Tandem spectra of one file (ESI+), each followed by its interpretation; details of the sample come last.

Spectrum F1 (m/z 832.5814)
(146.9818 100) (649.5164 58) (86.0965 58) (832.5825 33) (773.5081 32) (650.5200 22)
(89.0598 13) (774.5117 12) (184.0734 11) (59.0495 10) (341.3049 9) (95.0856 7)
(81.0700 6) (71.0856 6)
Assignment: C46H84NNaO8P+; most likely C46H84NO8P as [M+Na]+. No structure assigned. Likely class: Glycerophospholipids. It comes off at 10.7 min.
Assigned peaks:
  59.0495: C3H7O+
  71.0856: C5H11+
  81.0700: C6H9+
  86.0965: C5H12N+
  95.0856: C7H11+
  146.9818: C2H5NaO4P+
  341.3049: C21H41O3+
  773.5081: C43H75NaO8P+ (loss of C3H9N)
  832.5825: precursor

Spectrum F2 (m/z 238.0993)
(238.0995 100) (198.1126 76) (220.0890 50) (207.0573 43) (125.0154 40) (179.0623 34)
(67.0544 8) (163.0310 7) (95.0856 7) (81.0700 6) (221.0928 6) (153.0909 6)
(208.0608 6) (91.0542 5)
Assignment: Likely Ketamine, CNC1(c2ccccc2Cl)CCCCC1=O (C13H16ClNO, [M+H]+). It comes off at 10.8 min.
Assigned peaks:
  67.0544: C5H7+
  81.0700: C6H9+
  91.0542: C7H7+
  95.0856: C7H11+
  125.0154: C7H6Cl+ chlorobenzyl
  163.0310: C10H8Cl+ (loss of C3H9NO)
  179.0623: C11H12Cl+ (loss of C2H5NO)
  207.0573: C12H12ClO+ (loss of CH5N)
  220.0890: C13H15ClN+ (loss of H2O)
  238.0995: precursor
Chance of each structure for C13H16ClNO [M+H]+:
  Ketamine, CNC1(c2ccccc2Cl)CCCCC1=O: 0.83
  1-(2-Chloro-N-methylbenzimidoyl)cyclopentanol, CN=C(c1ccccc1Cl)C1(O)CCCC1: 0.05
  1-(2-chlorophenyl)-2-methyliminocyclohexan-1-ol, CN=C1CCCCC1(O)c1ccccc1Cl: 0.04
  other: 0.08

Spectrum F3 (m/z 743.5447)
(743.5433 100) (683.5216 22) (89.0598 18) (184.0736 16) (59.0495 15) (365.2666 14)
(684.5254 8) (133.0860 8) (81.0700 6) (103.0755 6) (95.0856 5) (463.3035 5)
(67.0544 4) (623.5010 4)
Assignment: Precursor loses C2H4O2 to 683.5216. Low-mass fragments fit 133.0860 C6H13O3+, 103.0755 C5H11O2+, 95.0856 C7H11+, 89.0598 C4H9O2+, 81.0700 C6H9+, 67.0544 C5H7+, 59.0495 C3H7O+. Often a marker: 133.0860 (polyethylene glycol unit), 89.0598 (polyethylene glycol unit); isomers are possible. No confident formula. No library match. It comes off at 11.2 min.

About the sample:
Sample origin: Baboon
Acquired on: Q Exactive
Preparation in this study: Polar C18 column, positive polarity, Q Exactive Plus, data-dependent MS2.
Study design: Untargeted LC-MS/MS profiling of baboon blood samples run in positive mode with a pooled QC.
Material: blood
Method: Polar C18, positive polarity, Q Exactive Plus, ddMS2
Study: UTEP Baboon Blood Polar-C18 Positive-Polarity QExactivePlus ddMS2
